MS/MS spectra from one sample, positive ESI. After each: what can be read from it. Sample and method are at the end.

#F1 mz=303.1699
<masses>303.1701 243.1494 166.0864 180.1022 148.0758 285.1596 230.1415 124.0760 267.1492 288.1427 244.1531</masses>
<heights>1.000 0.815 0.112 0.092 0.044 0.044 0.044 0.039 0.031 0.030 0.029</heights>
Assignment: [M+H]+ of C17H22N2O3; a weak lead is CCC1=C(C)C(=O)NC1=Cc1[nH]c(C)c(CCC(=O)O)c1C or something close to it. Likely class: Tetrapyrroles and derivatives. Estimated probability 0.52. Elutes at 4.8 min.
Structure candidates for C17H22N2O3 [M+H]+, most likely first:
- CCC1=C(C)C(=O)NC1=Cc1[nH]c(C)c(CCC(=O)O)c1C, p=29%
- CCC1=C(CC)C(=Cc2[nH]cc(CCC(=O)O)c2C)NC1=O, p=5%
- CCC1=C(C)C(=O)NC1=Cc1cc(C)c(CCCC(=O)O)[nH]1, p=4%
- other, p=62%
Annotated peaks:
- 124.0760 C7H10NO+
- 148.0758 C9H10NO+
- 166.0864 C9H12NO2+
- 180.1022 C10H14NO2+
- 243.1494 C15H19N2O+
- 285.1596 C17H21N2O2+
- 303.1701 C17H23N2O3+ (precursor)

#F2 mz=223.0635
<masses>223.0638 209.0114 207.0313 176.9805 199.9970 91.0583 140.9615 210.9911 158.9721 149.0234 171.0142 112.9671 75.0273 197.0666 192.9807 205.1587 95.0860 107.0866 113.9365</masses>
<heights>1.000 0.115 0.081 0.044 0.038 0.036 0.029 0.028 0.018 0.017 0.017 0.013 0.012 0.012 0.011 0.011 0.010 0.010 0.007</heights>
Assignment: Probably not a sample metabolite as such: chromium adduct ion, CrC7H18NO2Na+. Estimated probability 0.59. Elutes at 4.9 min.

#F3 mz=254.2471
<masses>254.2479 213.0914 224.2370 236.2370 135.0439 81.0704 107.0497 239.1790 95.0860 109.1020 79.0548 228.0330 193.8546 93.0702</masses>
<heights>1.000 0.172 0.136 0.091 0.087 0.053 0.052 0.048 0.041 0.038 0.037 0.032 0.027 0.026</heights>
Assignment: Tentative composition C16H32NO+. Estimated probability 0.62. Elutes at 4.9 min.
Annotated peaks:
- 79.0548 C6H7+
- 81.0704 C6H9+
- 93.0702 C7H9+
- 95.0860 C7H11+
- 109.1020 C8H13+
- 224.2370 C15H30N+
- 236.2370 C16H30N+
- 254.2479 C16H32NO+ (precursor)

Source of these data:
Sample origin: Mus musculus
MS platform: Q Exactive
Material: feces
Time: day 68
Treatment: iron-deficient diet
Extract: methanol-water (4:1)
Health: healthy
Method: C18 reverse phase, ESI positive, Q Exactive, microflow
Project: 09182020 Mouse diet study microflow
Tags: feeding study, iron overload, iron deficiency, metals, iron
